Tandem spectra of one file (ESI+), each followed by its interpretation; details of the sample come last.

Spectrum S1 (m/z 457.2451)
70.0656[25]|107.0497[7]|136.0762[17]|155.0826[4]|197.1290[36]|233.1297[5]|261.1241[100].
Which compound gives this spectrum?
Tentatively Mabetailiamide, CC(C)C1NC(=O)C2CCCN2C(=O)C(Cc2ccc(O)cc2)NC(=O)C2CCCN2C1=O or a related isomer (C24H32N4O5, [M+H]+). Observed at 0.9 min.
Fragment ions: 261.1241: C14H17N2O3+; 233.1297: C13H17N2O2+; 197.1290: C10H17N2O2+; 136.0762: C8H10NO+; 107.0497: C7H7O+; 70.0656: C4H8N+
Ranked candidates for C24H32N4O5 [M+H]+: Mabetailiamide, CC(C)C1NC(=O)C2CCCN2C(=O)C(Cc2ccc(O)cc2)NC(=O)C2CCCN2C1=O, p=0.59; not listed, p=0.41

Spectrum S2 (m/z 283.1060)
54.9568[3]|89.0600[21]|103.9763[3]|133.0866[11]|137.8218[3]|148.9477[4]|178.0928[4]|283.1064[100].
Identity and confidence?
Tentatively cyclo(tyrosyl-prolyl), O=C1NC(Cc2ccc(O)cc2)C(=O)N2CCCC12 or a related isomer (C14H16N2O3, [M+Na]+). Observed at 0.9 min.
Ranked candidates for C14H16N2O3 [M+Na]+: cyclo(tyrosyl-prolyl), O=C1NC(Cc2ccc(O)cc2)C(=O)N2CCCC12, p=0.56; not listed, p=0.44

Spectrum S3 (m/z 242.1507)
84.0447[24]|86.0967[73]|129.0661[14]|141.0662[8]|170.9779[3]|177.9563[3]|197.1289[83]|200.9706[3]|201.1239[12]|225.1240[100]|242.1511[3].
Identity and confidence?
Tentatively CC(C)CC1NC(=O)C(CCC(N)=O)NC1=O or a related isomer (C11H19N3O3, [M+H]+). Likely class: Carboxylic acids and derivatives. Observed at 0.8 min.
Fragment ions: 242.1511: C11H20N3O3+ precursor; 225.1240: C11H17N2O3+ loss of NH3; 201.1239: C9H17N2O3+ loss of C2H3N; 197.1289: C10H17N2O2+ loss of CH3NO; 141.0662: C6H9N2O2+; 129.0661: C5H9N2O2+; 86.0967: C5H12N+; 84.0447: C4H6NO+
Ranked candidates for C11H19N3O3 [M+H]+: CC(C)CC1NC(=O)C(CCC(N)=O)NC1=O, p=0.64; 3-(5-butan-2-yl-3,6-dioxopiperazin-2-yl)propanamide, CCC(C)C1NC(=O)C(CCC(N)=O)NC1=O (in silico), p=0.03; not listed, p=0.33

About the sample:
Source given for the study: AH 48
MS platform: Q Exactive
Study: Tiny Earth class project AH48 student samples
Keywords: Tiny Earth, AH 48, student experiment
